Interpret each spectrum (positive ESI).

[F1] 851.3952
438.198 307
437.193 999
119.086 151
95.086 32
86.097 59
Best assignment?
Fragments with one fitting formula: 119.086 C9H11+, 86.097 C5H12N+. RT = 4.9 min

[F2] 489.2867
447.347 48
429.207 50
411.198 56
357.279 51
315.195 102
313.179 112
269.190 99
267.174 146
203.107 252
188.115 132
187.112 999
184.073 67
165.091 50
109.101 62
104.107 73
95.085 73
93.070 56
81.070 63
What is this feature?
Ion formula probably C28H41O7+. RT = 5.0 min.
Annotated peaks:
- 357.279 = C24H37O2+ (C4H4O5 lost)
- 315.195 = C20H27O3+ (C8H14O4 lost)
- 313.179 = C20H25O3+ (C8H16O4 lost)
- 269.190 = C19H25O+
- 267.174 = C19H23O+
- 203.107 = C13H15O2+
- 187.112 = C13H15O+
- 165.091 = C10H13O2+
- 109.101 = C8H13+
- 95.085 = C7H11+
- 93.070 = C7H9+
- 81.070 = C6H9+

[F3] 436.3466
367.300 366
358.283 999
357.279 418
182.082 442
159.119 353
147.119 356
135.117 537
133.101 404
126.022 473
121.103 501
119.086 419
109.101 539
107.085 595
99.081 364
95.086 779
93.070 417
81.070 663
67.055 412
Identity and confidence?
Ion formula probably C26H46NO4+. RT = 5.0 min.
Annotated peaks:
- 357.279 = C24H37O2+ (C2H9NO2 lost)
- 182.082 = C9H12NO3+
- 135.117 = C10H15+
- 133.101 = C10H13+
- 119.086 = C9H11+
- 109.101 = C8H13+
- 107.085 = C8H11+
- 99.081 = C6H11O+
- 95.086 = C7H11+
- 93.070 = C7H9+
- 81.070 = C6H9+
- 67.055 = C5H7+

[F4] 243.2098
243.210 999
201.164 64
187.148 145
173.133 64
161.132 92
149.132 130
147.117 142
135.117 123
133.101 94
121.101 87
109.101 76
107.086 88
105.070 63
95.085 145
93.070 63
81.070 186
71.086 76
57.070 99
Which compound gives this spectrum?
Precursor loses C3H6 to 201.164, C4H8 to 187.148. Fragments with one fitting formula: 173.133 C13H17+, 161.132 C12H17+, 149.132 C11H17+, 147.117 C11H15+, 135.117 C10H15+, 133.101 C10H13+, 121.101 C9H13+, 109.101 C8H13+, 107.086 C8H11+, 105.070 C8H9+, 95.085 C7H11+, 93.070 C7H9+, 81.070 C6H9+, 71.086 C5H11+, 57.070 C4H9+. RT = 5.0 min

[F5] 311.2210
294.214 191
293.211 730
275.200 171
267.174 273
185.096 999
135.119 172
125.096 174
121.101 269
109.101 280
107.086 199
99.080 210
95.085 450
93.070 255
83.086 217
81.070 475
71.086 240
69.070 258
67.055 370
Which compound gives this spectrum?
Ion formula C18H31O4+; adduct and structure open. RT = 5.1 min.
Annotated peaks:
- 293.211 = C18H29O3+ (H2O lost)
- 275.200 = C18H27O2+ (2 H2O lost)
- 125.096 = C8H13O+ (C10H18O3 lost)
- 121.101 = C9H13+ (C9H18O4 lost)
- 109.101 = C8H13+
- 107.086 = C8H11+
- 99.080 = C6H11O+
- 95.085 = C7H11+
- 93.070 = C7H9+
- 83.086 = C6H11+
- 81.070 = C6H9+
- 71.086 = C5H11+
- 69.070 = C5H9+
- 67.055 = C5H7+

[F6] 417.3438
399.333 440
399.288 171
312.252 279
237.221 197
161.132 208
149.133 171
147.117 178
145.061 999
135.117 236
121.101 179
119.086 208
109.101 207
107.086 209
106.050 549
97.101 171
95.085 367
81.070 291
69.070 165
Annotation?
Precursor loses H2O to 399.333. Fragments with one fitting formula: 161.132 C12H17+, 149.133 C11H17+, 147.117 C11H15+, 135.117 C10H15+, 121.101 C9H13+, 119.086 C9H11+, 109.101 C8H13+, 107.086 C8H11+, 106.050 C3H8NO3+, 97.101 C7H13+, 95.085 C7H11+, 81.070 C6H9+, 69.070 C5H9+. RT = 5.1 min

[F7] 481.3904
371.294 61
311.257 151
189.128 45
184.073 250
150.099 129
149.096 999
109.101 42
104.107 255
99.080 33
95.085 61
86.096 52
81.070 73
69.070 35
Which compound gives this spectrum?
Fragments with one fitting formula: 104.107 C5H14NO+, 95.085 C7H11+, 86.096 C5H12N+, 81.070 C6H9+. Often a marker: 104.107 (choline); isomers are possible. RT = 5.1 min

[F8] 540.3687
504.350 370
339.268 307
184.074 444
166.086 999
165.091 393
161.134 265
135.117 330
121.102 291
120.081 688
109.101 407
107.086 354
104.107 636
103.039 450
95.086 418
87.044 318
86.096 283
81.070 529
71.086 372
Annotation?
Precursor loses 2 H2O to 504.350. Fragments with one fitting formula: 135.117 C10H15+, 121.102 C9H13+, 120.081 C8H10N+, 109.101 C8H13+, 107.086 C8H11+, 104.107 C5H14NO+, 103.039 C4H7O3+, 95.086 C7H11+, 87.044 C4H7O2+, 86.096 C5H12N+, 81.070 C6H9+, 71.086 C5H11+. Often a marker: 120.081 (phenylalanine immonium), 104.107 (choline); isomers are possible. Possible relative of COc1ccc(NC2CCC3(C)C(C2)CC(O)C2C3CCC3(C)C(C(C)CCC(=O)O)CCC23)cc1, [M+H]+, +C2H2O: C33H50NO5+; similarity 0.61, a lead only. RT = 5.2 min

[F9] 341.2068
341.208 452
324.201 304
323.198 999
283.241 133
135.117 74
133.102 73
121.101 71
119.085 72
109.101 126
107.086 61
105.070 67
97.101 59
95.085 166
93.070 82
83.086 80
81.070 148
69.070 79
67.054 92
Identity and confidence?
C20H30NaO3+; most likely C20H30O3 as [M+Na]+. No structure assigned. A better scan would help confirm this. RT = 5.3 min.
Annotated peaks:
- 341.208 = precursor
- 323.198 = C20H28NaO2+ (H2O lost)
- 135.117 = C10H15+
- 133.102 = C10H13+
- 121.101 = C9H13+
- 119.085 = C9H11+
- 109.101 = C8H13+
- 107.086 = C8H11+
- 105.070 = C8H9+
- 97.101 = C7H13+
- 95.085 = C7H11+
- 93.070 = C7H9+
- 83.086 = C6H11+
- 81.070 = C6H9+
- 69.070 = C5H9+
- 67.054 = C5H7+

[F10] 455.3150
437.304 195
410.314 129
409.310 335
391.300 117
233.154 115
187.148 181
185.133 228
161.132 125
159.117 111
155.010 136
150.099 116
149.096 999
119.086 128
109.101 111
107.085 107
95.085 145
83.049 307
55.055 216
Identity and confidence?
C29H43O4+; most likely C29H42O4 as [M+H]+. No structure assigned. RT = 5.3 min.
Annotated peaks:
- 437.304 = C29H41O3+ (H2O lost)
- 409.310 = C28H41O2+ (CH2O2 lost)
- 391.300 = C28H39O+ (CH2O2 + H2O lost)
- 233.154 = C15H21O2+
- 187.148 = C14H19+
- 185.133 = C14H17+
- 161.132 = C12H17+
- 159.117 = C12H15+
- 149.096 = C10H13O+
- 119.086 = C9H11+
- 109.101 = C8H13+
- 107.085 = C8H11+
- 95.085 = C7H11+
- 83.049 = C5H7O+
- 55.055 = C4H7+

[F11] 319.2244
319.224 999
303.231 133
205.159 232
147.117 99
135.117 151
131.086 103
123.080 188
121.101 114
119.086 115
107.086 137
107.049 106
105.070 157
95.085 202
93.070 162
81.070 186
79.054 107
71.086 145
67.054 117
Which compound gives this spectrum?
Fragments with one fitting formula: 147.117 C11H15+, 135.117 C10H15+, 131.086 C10H11+, 121.101 C9H13+, 119.086 C9H11+, 107.086 C8H11+, 105.070 C8H9+, 95.085 C7H11+, 93.070 C7H9+, 81.070 C6H9+, 79.054 C6H7+, 71.086 C5H11+, 67.054 C5H7+. Formula candidates: C20H31O3+ (score 0.33, explains 96%). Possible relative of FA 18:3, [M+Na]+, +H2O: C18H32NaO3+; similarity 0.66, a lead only. RT = 5.4 min

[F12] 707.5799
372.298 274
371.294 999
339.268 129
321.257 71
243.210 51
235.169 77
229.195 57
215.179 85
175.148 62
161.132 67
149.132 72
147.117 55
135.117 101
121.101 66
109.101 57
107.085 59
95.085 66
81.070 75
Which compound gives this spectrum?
Formula candidates: C43H79O7+ (score 0.62, explains 92%). The first would be C43H78O7 as [M+H]+. Under C43H79O7+: assigned ions: 371.294 C25H39O2+, 339.268 C24H35O+, 321.257 C24H33+, 243.210 C18H27+, 235.169 C15H23O2+, 229.195 C17H25+, 215.179 C16H23+, 175.148 C13H19+, 161.132 C12H17+, 149.132 C11H17+, 147.117 C11H15+, 135.117 C10H15+, 121.101 C9H13+, 109.101 C8H13+, 107.085 C8H11+, 95.085 C7H11+, 81.070 C6H9+. RT = 5.5 min

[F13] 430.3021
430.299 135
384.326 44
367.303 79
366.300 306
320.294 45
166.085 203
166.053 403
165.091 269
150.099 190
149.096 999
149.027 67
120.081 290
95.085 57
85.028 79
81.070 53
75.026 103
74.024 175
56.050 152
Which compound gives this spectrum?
C23H44NO4S+; most likely C23H43NO4S as [M+H]+. No structure assigned. RT = 5.5 min.
Annotated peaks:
- 430.299 = precursor
- 366.300 = C22H40NO3+ (CH4OS lost)
- 320.294 = C21H38NO+ (C2H6O3S lost)
- 166.085 = C9H12NO2+
- 166.053 = C5H12NO3S+
- 165.091 = C10H13O2+
- 149.096 = C10H13O+
- 149.027 = C5H9O3S+
- 120.081 = C8H10N+
- 95.085 = C7H11+
- 85.028 = C4H5O2+
- 81.070 = C6H9+
- 75.026 = C3H7S+
- 74.024 = C2H4NO2+
- 56.050 = C3H6N+

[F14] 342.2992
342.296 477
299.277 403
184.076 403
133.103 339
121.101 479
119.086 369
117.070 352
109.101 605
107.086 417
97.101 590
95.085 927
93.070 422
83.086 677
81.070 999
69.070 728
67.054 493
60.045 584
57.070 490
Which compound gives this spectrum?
Formula candidates: C20H40NO3+ (score 0.58, explains 87%). The first would be C20H39NO3 as [M+H]+. Under C20H40NO3+: assigned ions: 121.101 C9H13+, 119.086 C9H11+, 117.070 C9H9+, 109.101 C8H13+, 107.086 C8H11+, 97.101 C7H13+, 95.085 C7H11+, 93.070 C7H9+, 83.086 C6H11+, 81.070 C6H9+, 69.070 C5H9+, 67.054 C5H7+, 60.045 C2H6NO+, 57.070 C4H9+. RT = 5.5 min

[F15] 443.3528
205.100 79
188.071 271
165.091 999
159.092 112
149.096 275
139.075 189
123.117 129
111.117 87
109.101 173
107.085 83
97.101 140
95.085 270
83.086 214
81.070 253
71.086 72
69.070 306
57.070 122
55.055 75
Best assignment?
Ion formula C29H47O3+; adduct and structure open. A better scan would help confirm this. RT = 5.7 min.
Annotated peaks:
- 205.100 = C16H13+
- 165.091 = C10H13O2+
- 149.096 = C10H13O+
- 139.075 = C8H11O2+
- 123.117 = C9H15+
- 111.117 = C8H15+
- 109.101 = C8H13+
- 107.085 = C8H11+
- 97.101 = C7H13+
- 95.085 = C7H11+
- 83.086 = C6H11+
- 81.070 = C6H9+
- 71.086 = C5H11+
- 69.070 = C5H9+
- 57.070 = C4H9+
- 55.055 = C4H7+

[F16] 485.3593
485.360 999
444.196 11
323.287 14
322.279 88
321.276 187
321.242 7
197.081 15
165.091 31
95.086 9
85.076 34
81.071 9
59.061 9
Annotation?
C29H50NaO4+; most likely C29H50O4 as [M+Na]+. No structure assigned. This ion alone may not settle the call. RT = 5.7 min.
Annotated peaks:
- 485.360 = precursor
- 321.276 = C19H38NaO2+ (C10H12O2 lost)
- 197.081 = C10H13O4+
- 165.091 = C10H13O2+
- 95.086 = C7H11+
- 81.071 = C6H9+

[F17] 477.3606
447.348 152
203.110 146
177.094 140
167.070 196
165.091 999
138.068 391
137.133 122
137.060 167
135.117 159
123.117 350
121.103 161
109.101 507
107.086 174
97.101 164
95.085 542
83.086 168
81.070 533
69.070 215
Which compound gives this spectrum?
C29H49O5+; most likely C29H48O5 as [M+H]+. No structure assigned. RT = 5.7 min.
Annotated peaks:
- 447.348 = C28H47O4+ (CH2O lost)
- 167.070 = C9H11O3+
- 165.091 = C10H13O2+
- 137.133 = C10H17+
- 137.060 = C8H9O2+
- 135.117 = C10H15+
- 123.117 = C9H15+
- 109.101 = C8H13+
- 107.086 = C8H11+
- 97.101 = C7H13+
- 95.085 = C7H11+
- 83.086 = C6H11+
- 81.070 = C6H9+
- 69.070 = C5H9+
Structure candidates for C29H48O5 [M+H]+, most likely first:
- CC1=C(C)C(=O)C(CCC(C)(O)CCCC(C)CCCC(C)CCCC(C)C(=O)O)=C(C)C1=O (0.20)
- something else (0.80)

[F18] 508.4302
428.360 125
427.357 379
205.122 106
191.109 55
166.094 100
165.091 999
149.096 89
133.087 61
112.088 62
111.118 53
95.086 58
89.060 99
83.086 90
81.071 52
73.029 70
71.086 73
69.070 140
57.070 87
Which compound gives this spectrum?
C31H58NO4+; most likely C31H54O4 as [M+NH4]+. No structure assigned. RT = 5.8 min.
Annotated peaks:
- 427.357 = C29H47O2+ (C2H11NO2 lost)
- 205.122 = C13H17O2+
- 165.091 = C10H13O2+
- 149.096 = C10H13O+
- 111.118 = C8H15+
- 95.086 = C7H11+
- 83.086 = C6H11+
- 81.071 = C6H9+
- 73.029 = C3H5O2+
- 71.086 = C5H11+
- 69.070 = C5H9+
- 57.070 = C4H9+

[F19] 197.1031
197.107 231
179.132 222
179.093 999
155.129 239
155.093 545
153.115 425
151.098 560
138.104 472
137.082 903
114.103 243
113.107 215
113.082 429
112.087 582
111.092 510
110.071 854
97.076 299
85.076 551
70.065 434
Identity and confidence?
Ion formula probably C8H13N4O2+. RT = 5.9 min.
Annotated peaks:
- 179.093 = C8H11N4O+ (H2O lost)
- 155.093 = C6H11N4O+ (C2H2O lost)
- 151.098 = C7H11N4+ (CH2O2 lost)
- 137.082 = C6H9N4+ (C2H4O2 lost)
- 114.103 = C5H12N3+ (C3HNO2 lost)
- 113.107 = C6H13N2+ (C2N2O2 lost)
- 113.082 = C4H9N4+ (C4H4O2 lost)
- 112.087 = C5H10N3+ (C3H3NO2 lost)
- 111.092 = C6H11N2+ (C2H2N2O2 lost)
- 110.071 = C5H8N3+ (C3H5NO2 lost)
- 97.076 = C5H9N2+ (C3H4N2O2 lost)
- 85.076 = C4H9N2+ (C4H4N2O2 lost)
- 70.065 = C4H8N+ (C4H5N3O2 lost)

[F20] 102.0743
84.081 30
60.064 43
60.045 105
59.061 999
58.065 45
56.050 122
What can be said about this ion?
Not annotated. RT = 6.0 min

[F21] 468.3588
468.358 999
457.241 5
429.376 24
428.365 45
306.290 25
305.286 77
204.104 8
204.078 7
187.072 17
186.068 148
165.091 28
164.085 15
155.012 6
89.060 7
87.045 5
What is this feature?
Formula candidates: C27H51NO3P+ (score 0.12, explains 79%). RT = 6.0 min

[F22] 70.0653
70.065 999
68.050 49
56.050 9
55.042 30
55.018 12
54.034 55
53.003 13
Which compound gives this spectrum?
C4H8N+; most likely C4H7N as [M+H]+. No structure assigned. RT = 6.0 min.
Annotated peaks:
- 70.065 = precursor
- 56.050 = C3H6N+ (CH2 lost)
- 54.034 = C3H4N+ (CH4 lost)
Structure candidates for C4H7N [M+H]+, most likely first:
- 1-Pyrroline, C1=NCCC1 (0.15)
- 2-methylcyclopropan-1-imine, CC1CC1=N (0.04)
- something else (0.81)

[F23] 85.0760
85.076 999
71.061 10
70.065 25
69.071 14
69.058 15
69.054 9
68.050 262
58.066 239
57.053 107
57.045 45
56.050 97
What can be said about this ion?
C4H9N2+; most likely C4H8N2 as [M+H]+. No structure assigned. RT = 6.0 min.
Annotated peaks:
- 85.076 = precursor
- 68.050 = C4H6N+ (NH3 lost)
- 58.066 = C3H8N+ (HCN lost)
- 57.045 = C2H5N2+ (C2H4 lost)
- 56.050 = C3H6N+ (CH3N lost)

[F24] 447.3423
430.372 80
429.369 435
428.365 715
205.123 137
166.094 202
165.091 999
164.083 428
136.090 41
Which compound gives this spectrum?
C28H47O4+; most likely C28H46O4 as [M+H]+. No structure assigned. RT = 6.1 min.
Annotated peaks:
- 205.123 = C13H17O2+
- 165.091 = C10H13O2+
Structure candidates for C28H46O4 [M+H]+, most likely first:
- Cc1c(C)c2c(c(C)c1O)CCC(C)(CCC(C)CCCC(C)CCCC(C)C(=O)O)O2 (in silico) (0.07)
- Cc1c(C)c2c(c(C)c1OCCCC(=O)O)CCC(C)(CCCC(C)CCCC(C)C)O2 (0.04)
- CCC(Oc1c(C)c(C)c2c(c1C)CCC(C)(CCCC(C)CCCC(C)C)O2)C(=O)O (0.03)
- something else (0.86)

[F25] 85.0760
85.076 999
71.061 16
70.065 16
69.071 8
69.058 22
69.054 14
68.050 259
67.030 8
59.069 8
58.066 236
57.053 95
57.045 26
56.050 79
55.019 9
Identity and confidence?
C4H9N2+; most likely C4H8N2 as [M+H]+. No structure assigned. RT = 7.2 min.
Annotated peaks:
- 85.076 = precursor
- 71.061 = C3H7N2+ (CH2 lost)
- 68.050 = C4H6N+ (NH3 lost)
- 58.066 = C3H8N+ (HCN lost)
- 57.045 = C2H5N2+ (C2H4 lost)
- 56.050 = C3H6N+ (CH3N lost)

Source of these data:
Organism: Mus musculus
MS platform: Q-Exactive
Preparation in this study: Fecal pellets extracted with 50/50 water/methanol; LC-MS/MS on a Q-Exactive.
Sample metadata: genotype: LDLR knockout; cage: 2; latitude and longitude as deposited: 32.84 N, 117.26 W; material: feces; extract: 50/50 water/methanol; setting: In chamber; time: collection 13; dose: 8 weeks; medium: high-fat diet; treatment: intermittent hypoxia (IHH)
Project: Mouse Fecal Metabolites
